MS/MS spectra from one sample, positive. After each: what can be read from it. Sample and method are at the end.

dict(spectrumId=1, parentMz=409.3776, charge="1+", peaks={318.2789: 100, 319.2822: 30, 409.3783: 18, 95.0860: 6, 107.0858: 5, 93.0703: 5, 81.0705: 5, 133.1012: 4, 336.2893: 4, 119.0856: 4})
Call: Fragments with one fitting formula: 107.0858 C8H11+, 95.0860 C7H11+, 93.0703 C7H9+. Ranked ion formulas (unconfirmed): C25H49N2O2+ (score 0.11, explains 66%). Eluted at 267 s.

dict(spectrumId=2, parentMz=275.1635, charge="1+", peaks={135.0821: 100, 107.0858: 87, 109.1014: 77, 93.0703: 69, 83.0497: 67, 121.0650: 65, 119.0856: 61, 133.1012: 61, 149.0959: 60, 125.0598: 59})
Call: Fragments with one fitting formula: 133.1012 C10H13+, 119.0856 C9H11+, 109.1014 C8H13+, 107.0858 C8H11+, 93.0703 C7H9+, 83.0497 C5H7O+. Eluted at 222 s.

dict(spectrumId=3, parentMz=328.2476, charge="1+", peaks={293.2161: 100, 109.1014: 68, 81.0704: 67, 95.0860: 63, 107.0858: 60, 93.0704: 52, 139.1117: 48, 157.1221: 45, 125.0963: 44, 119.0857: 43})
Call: Ion C18H34NO4+, likely [M+H]+ of C18H33NO4; structure open. Eluted at 245 s.
Assigned peaks: m/z 157.1221 C9H17O2+; m/z 139.1117 C9H15O+; m/z 125.0963 C8H13O+; m/z 119.0857 C9H11+; m/z 109.1014 C8H13+; m/z 107.0858 C8H11+; m/z 95.0860 C7H11+; m/z 93.0704 C7H9+; m/z 81.0704 C6H9+

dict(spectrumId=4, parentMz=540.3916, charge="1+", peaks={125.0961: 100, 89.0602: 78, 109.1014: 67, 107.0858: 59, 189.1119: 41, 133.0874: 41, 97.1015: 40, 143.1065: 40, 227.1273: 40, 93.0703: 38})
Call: Best ion formula, uncertain: C30H54NO7+. This spectrum alone may not be enough to confirm it. Eluted at 303 s.
Assigned peaks: m/z 227.1273 C12H19O4+; m/z 189.1119 C9H17O4+; m/z 143.1065 C8H15O2+; m/z 125.0961 C8H13O+; m/z 109.1014 C8H13+; m/z 107.0858 C8H11+; m/z 97.1015 C7H13+; m/z 93.0703 C7H9+

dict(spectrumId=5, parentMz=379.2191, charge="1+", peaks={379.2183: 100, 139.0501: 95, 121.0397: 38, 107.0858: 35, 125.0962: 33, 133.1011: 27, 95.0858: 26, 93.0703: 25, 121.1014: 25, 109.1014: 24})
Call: Fragments with one fitting formula: 139.0501 C6H7N2O2+, 133.1011 C10H13+, 121.1014 C9H13+, 109.1014 C8H13+, 107.0858 C8H11+, 95.0858 C7H11+, 93.0703 C7H9+. Eluted at 214 s.

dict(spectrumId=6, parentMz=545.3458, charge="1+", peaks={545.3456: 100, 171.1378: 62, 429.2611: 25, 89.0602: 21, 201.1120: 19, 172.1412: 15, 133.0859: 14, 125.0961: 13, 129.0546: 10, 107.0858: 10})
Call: Best ion formula, uncertain: C30H50NaO7+. This ion alone may not settle the call. Eluted at 263 s.
Assigned peaks: m/z 545.3456 C30H50NaO7+ (precursor); m/z 429.2611 C24H38NaO5+; m/z 201.1120 C10H17O4+; m/z 171.1378 C10H19O2+; m/z 129.0546 C6H9O3+; m/z 125.0961 C8H13O+; m/z 107.0858 C8H11+

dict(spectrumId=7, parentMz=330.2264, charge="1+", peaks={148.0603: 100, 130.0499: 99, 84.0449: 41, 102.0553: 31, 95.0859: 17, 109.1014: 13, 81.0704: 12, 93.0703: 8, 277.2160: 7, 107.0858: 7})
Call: Likely glutamate dodecanoic acid, CCCCCCCCCCCC(=O)NC(CCC(=O)O)C(=O)O or a close isomer (C17H31NO5, [M+H]+). Eluted at 293 s.
Assigned peaks: m/z 148.0603 C5H10NO4+; m/z 130.0499 C5H8NO3+; m/z 109.1014 C8H13+; m/z 107.0858 C8H11+; m/z 102.0553 C4H8NO2+; m/z 95.0859 C7H11+; m/z 93.0703 C7H9+; m/z 84.0449 C4H6NO+; m/z 81.0704 C6H9+
Candidates for C17H31NO5 [M+H]+, with the chance of each: glutamate dodecanoic acid, CCCCCCCCCCCC(=O)NC(CCC(=O)O)C(=O)O (0.76); other (0.24)

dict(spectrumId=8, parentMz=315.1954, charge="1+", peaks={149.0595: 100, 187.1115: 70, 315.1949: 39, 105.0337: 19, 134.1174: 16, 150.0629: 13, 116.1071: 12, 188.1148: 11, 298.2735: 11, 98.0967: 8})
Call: [M+H]+ of C20H26O3; best candidate, uncertain: CC(C)c1ccc2c(c1)C(=O)CC1C(C)(C(=O)O)CCCC21C. Likely class: Prenol lipids. Eluted at 310 s.
Assigned peaks: m/z 315.1949 C20H27O3+ (precursor); m/z 187.1115 C13H15O+; m/z 149.0595 C9H9O2+; m/z 105.0337 C7H5O+
Candidates for C20H26O3 [M+H]+, with the chance of each: CC(C)c1ccc2c(c1)C(=O)CC1C(C)(C(=O)O)CCCC21C (0.66); CC(C)c1ccc2c(c1)CC(=O)C1C(C)(C(=O)O)CCCC21C (0.05); CC(C)c1ccc2c(c1)C(=O)CC1(C)C(C(=O)O)CCCC21C (0.04); CC(C)c1ccc2c(c1)C(=O)CC1C(C)(OC=O)CCCC21C (0.03); other (0.22)

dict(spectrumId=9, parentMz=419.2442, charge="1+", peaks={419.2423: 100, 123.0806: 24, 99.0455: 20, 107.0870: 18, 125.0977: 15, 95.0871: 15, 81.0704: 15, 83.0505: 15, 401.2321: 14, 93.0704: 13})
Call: Best ion formula, uncertain: C24H35O6+. Eluted at 212 s.

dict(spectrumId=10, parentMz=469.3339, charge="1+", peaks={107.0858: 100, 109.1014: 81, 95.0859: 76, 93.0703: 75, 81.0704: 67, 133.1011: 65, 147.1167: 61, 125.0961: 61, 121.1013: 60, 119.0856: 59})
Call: Fragments with one fitting formula: 147.1167 C11H15+, 133.1011 C10H13+, 121.1013 C9H13+, 119.0856 C9H11+, 109.1014 C8H13+, 107.0858 C8H11+, 95.0859 C7H11+, 93.0703 C7H9+, 81.0704 C6H9+. Eluted at 300 s.

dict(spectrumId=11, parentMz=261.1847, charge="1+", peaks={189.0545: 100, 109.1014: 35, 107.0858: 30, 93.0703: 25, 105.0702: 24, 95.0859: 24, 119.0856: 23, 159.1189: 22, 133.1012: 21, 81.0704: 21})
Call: Ion formula C17H25O2+; adduct and structure open. Eluted at 245 s.
Assigned peaks: m/z 133.1012 C10H13+; m/z 119.0856 C9H11+; m/z 109.1014 C8H13+; m/z 107.0858 C8H11+; m/z 105.0702 C8H9+; m/z 95.0859 C7H11+; m/z 93.0703 C7H9+; m/z 81.0704 C6H9+

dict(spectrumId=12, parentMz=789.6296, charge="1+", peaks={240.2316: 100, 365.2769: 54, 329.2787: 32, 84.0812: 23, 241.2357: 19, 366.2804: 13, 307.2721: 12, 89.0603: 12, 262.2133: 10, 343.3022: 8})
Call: Fragments with one fitting formula: 89.0603 C4H9O2+, 84.0812 C5H10N+. Commonly read as 84.0812 (lysine or pipecolate immonium), though other structures fit. Eluted at 258 s.

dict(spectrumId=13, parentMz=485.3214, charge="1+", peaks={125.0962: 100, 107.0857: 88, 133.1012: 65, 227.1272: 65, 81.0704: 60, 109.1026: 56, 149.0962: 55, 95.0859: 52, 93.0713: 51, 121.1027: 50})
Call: Fragments with one fitting formula: 133.1012 C10H13+, 107.0857 C8H11+, 95.0859 C7H11+, 81.0704 C6H9+. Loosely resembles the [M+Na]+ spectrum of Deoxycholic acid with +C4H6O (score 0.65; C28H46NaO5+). Eluted at 257 s.

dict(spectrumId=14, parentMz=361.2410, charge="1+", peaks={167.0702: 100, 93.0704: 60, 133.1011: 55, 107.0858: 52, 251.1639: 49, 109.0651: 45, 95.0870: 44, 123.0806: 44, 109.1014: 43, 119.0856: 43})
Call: Fragments with one fitting formula: 133.1011 C10H13+, 119.0856 C9H11+, 109.1014 C8H13+, 109.0651 C7H9O+, 107.0858 C8H11+, 93.0704 C7H9+. Ranked ion formulas (unconfirmed): C19H37O4S+ (score 0.12, explains 85%). Eluted at 214 s.

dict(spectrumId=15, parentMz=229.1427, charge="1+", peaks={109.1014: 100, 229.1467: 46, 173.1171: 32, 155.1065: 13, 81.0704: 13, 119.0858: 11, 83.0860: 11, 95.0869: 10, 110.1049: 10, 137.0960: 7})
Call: Ion C12H21O4+, likely [M+H]+ of C12H20O4; structure open. Eluted at 218 s.
Assigned peaks: m/z 173.1171 C9H17O3+; m/z 155.1065 C9H15O2+; m/z 137.0960 C9H13O+; m/z 119.0858 C9H11+; m/z 109.1014 C8H13+; m/z 83.0860 C6H11+; m/z 81.0704 C6H9+

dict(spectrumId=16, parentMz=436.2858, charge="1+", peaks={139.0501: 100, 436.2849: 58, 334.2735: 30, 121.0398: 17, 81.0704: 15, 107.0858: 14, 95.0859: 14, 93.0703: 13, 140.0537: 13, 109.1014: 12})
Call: Fragments with one fitting formula: 139.0501 C6H7N2O2+, 109.1014 C8H13+, 107.0858 C8H11+, 95.0859 C7H11+, 93.0703 C7H9+, 81.0704 C6H9+. Eluted at 275 s.

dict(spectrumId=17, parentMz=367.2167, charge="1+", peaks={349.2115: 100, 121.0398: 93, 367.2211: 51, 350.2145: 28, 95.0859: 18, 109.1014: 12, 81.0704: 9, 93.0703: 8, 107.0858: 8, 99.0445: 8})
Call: Fragments with one fitting formula: 109.1014 C8H13+, 107.0858 C8H11+, 99.0445 C5H7O2+, 95.0859 C7H11+, 93.0703 C7H9+, 81.0704 C6H9+. Eluted at 263 s.

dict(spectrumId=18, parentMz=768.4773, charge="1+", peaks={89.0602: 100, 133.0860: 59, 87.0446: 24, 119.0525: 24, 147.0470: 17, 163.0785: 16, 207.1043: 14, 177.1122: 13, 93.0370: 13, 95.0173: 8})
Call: Fragments with one fitting formula: 89.0602 C4H9O2+, 87.0446 C4H7O2+. Commonly read as 89.0602 (polyethylene glycol unit), though other structures fit. Eluted at 204 s.

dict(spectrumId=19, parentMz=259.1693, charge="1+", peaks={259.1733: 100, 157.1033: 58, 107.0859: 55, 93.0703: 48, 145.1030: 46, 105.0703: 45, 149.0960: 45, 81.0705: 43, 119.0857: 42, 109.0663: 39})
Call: Fragments with one fitting formula: 119.0857 C9H11+, 107.0859 C8H11+, 105.0703 C8H9+, 93.0703 C7H9+, 81.0705 C6H9+. Eluted at 210 s.

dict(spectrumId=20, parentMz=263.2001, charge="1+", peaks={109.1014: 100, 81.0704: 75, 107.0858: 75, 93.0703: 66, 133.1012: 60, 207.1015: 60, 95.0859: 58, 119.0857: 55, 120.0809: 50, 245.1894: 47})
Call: Precursor loses H2O to 245.1894. Ranked ion formulas (unconfirmed): C17H27O2+ (score 0.88, explains 77%). If C17H27O2+: main product ions: 245.1894 C17H25O+, 133.1012 C10H13+, 119.0857 C9H11+, 109.1014 C8H13+, 107.0858 C8H11+, 95.0859 C7H11+, 93.0703 C7H9+, 81.0704 C6H9+. Eluted at 238 s.

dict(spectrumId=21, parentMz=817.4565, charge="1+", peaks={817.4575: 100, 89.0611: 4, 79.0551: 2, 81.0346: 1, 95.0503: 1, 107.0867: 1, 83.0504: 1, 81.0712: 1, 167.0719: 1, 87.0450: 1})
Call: Fragments with one fitting formula: 87.0450 C4H7O2+, 79.0551 C6H7+. Eluted at 205 s.

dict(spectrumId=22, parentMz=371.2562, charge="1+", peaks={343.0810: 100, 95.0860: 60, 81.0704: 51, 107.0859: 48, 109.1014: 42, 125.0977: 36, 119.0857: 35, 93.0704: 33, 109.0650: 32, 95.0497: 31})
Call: Ion C24H35O3+, likely [M+H]+ of C24H34O3; structure open. This scan alone may not settle the call. Eluted at 231 s.
Assigned peaks: m/z 119.0857 C9H11+; m/z 109.1014 C8H13+; m/z 109.0650 C7H9O+; m/z 107.0859 C8H11+; m/z 95.0860 C7H11+; m/z 95.0497 C6H7O+; m/z 93.0704 C7H9+; m/z 81.0704 C6H9+
Candidates for C24H34O3 [M+H]+, with the chance of each: 3-oxochola-4,6-dien-24-oate, CC(CCC(=O)O)C1CCC2C3C=CC4=CC(=O)CCC4(C)C3CCC12C (0.10); other (0.90)

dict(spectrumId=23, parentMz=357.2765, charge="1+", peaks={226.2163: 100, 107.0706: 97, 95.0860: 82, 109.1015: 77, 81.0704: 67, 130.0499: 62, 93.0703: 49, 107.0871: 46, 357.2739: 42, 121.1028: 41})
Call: Ion formula C24H37O2+; adduct and structure open. Eluted at 307 s.

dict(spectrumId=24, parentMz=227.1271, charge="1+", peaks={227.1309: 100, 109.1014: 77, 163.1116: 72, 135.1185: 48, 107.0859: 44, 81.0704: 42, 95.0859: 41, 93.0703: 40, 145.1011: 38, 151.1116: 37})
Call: Precursor loses CH2O2 + H2O to 163.1116, C5H8O4 to 95.0859, C6H10O4 to 81.0704. Fragments with one fitting formula: 109.1014 C8H13+, 107.0859 C8H11+, 95.0859 C7H11+, 93.0703 C7H9+, 81.0704 C6H9+. Eluted at 208 s.

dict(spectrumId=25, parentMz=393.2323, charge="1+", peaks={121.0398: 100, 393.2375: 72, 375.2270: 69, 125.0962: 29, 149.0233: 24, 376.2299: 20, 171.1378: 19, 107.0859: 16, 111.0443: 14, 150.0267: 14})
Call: Fragments with one fitting formula: 111.0443 C6H7O2+, 107.0859 C8H11+. Eluted at 255 s.

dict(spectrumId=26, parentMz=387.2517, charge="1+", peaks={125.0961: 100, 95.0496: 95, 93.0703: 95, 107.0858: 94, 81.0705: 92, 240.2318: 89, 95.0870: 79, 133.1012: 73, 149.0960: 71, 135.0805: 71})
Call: Fragments with one fitting formula: 133.1012 C10H13+, 107.0858 C8H11+, 95.0496 C6H7O+, 93.0703 C7H9+, 81.0705 C6H9+. Eluted at 256 s.

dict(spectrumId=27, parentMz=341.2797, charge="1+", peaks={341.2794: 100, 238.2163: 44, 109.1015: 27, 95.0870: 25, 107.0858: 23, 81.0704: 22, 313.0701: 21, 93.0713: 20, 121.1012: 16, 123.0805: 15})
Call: Best ion formula, uncertain: C19H37N2O3+. This ion alone may not settle the call. Eluted at 252 s.
Assigned peaks: m/z 341.2794 C19H37N2O3+ (precursor); m/z 238.2163 C15H28NO+; m/z 121.1012 C9H13+; m/z 109.1015 C8H13+; m/z 107.0858 C8H11+; m/z 81.0704 C6H9+

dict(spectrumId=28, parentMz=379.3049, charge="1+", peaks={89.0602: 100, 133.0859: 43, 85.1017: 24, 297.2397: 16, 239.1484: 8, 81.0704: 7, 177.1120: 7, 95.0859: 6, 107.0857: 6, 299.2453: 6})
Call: Tentatively 2-[2-[2-[2-(2-decoxyethoxy)ethoxy]ethoxy]ethoxy]ethanol, CCCCCCCCCCOCCOCCOCCOCCOCCO or a related isomer (C20H42O6, [M+H]+). Eluted at 316 s.
Assigned peaks: m/z 239.1484 C10H23O6+; m/z 177.1120 C8H17O4+; m/z 133.0859 C6H13O3+; m/z 107.0857 C8H11+; m/z 95.0859 C7H11+; m/z 89.0602 C4H9O2+; m/z 85.1017 C6H13+; m/z 81.0704 C6H9+
Candidates for C20H42O6 [M+H]+, with the chance of each: 2-[2-[2-[2-(2-decoxyethoxy)ethoxy]ethoxy]ethoxy]ethanol, CCCCCCCCCCOCCOCCOCCOCCOCCO (0.61); CCCCCCC(C)CCOCCOCCOCCOCCOCCO (0.06); other (0.33)

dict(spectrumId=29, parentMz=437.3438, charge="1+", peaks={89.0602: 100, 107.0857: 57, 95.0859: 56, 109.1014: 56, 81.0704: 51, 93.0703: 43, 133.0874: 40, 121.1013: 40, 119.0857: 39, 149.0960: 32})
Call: Fragments with one fitting formula: 121.1013 C9H13+, 119.0857 C9H11+, 109.1014 C8H13+, 107.0857 C8H11+, 95.0859 C7H11+, 93.0703 C7H9+, 89.0602 C4H9O2+, 81.0704 C6H9+. Commonly read as 89.0602 (polyethylene glycol unit), though other structures fit. Eluted at 314 s.

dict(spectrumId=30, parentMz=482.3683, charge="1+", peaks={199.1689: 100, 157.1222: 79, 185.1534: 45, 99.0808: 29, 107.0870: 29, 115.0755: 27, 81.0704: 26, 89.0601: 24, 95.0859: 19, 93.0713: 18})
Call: Ion C24H52NO8+, likely [M+NH4]+ of C24H48O8; structure open. This scan alone may not settle the call. Eluted at 294 s.
Assigned peaks: m/z 199.1689 C12H23O2+; m/z 185.1534 C11H21O2+; m/z 157.1222 C9H17O2+; m/z 115.0755 C6H11O2+; m/z 99.0808 C6H11O+; m/z 95.0859 C7H11+; m/z 89.0601 C4H9O2+; m/z 81.0704 C6H9+
Candidates for C24H48O8 [M+NH4]+, with the chance of each: C=CCOCC(C)OCC(C)OCC(C)OCC(C)OCC(C)OCC(C)OCC(C)O (in silico) (0.13); 1,5,9,13,17,21,25,29-octaoxacyclodotriacontane, C1COCCCOCCCOCCCOCCCOCCCOCCCOCCCOC1 (0.04); CCC(C)(C)C(=O)OCCCOCCCOCCCOCCCOCCCOCCCO (0.04); other (0.79)

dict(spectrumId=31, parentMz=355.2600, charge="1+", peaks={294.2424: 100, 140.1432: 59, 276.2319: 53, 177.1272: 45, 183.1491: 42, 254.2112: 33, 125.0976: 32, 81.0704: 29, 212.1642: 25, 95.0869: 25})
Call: Fragments with one fitting formula: 140.1432 C9H18N+, 81.0704 C6H9+. Ranked ion formulas (unconfirmed): C19H35N2O4+ (score 0.10, explains 58%). Eluted at 215 s.

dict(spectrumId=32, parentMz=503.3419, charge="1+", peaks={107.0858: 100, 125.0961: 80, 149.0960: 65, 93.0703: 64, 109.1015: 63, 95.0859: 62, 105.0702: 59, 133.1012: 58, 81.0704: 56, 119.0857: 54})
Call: Fragments with one fitting formula: 133.1012 C10H13+, 119.0857 C9H11+, 109.1015 C8H13+, 107.0858 C8H11+, 105.0702 C8H9+, 95.0859 C7H11+, 93.0703 C7H9+, 81.0704 C6H9+. Eluted at 295 s.

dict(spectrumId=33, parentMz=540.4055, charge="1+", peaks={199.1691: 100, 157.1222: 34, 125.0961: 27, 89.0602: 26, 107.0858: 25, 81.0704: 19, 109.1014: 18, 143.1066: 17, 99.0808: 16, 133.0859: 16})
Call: Fragments with one fitting formula: 109.1014 C8H13+, 107.0858 C8H11+, 99.0808 C6H11O+, 89.0602 C4H9O2+, 81.0704 C6H9+. Commonly read as 89.0602 (polyethylene glycol unit), though other structures fit. Eluted at 305 s.

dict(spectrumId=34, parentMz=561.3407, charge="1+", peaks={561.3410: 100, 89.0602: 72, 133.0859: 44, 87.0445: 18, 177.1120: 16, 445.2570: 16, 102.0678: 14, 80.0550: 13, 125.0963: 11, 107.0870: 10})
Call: Ion C30H50NaO8+, likely [M+Na]+ of C30H50O8; structure open. This scan alone may not settle the call. Eluted at 233 s.
Assigned peaks: m/z 561.3410 C30H50NaO8+ (precursor); m/z 445.2570 C24H38NaO6+; m/z 125.0963 C8H13O+; m/z 87.0445 C4H7O2+

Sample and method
Listed for the study as a whole: Homo sapiens, environmental samples
Instrument: Orbitrap (Q-Exactive)
Study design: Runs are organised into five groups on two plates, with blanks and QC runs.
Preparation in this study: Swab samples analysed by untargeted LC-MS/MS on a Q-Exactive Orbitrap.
Material: swab
MassIVE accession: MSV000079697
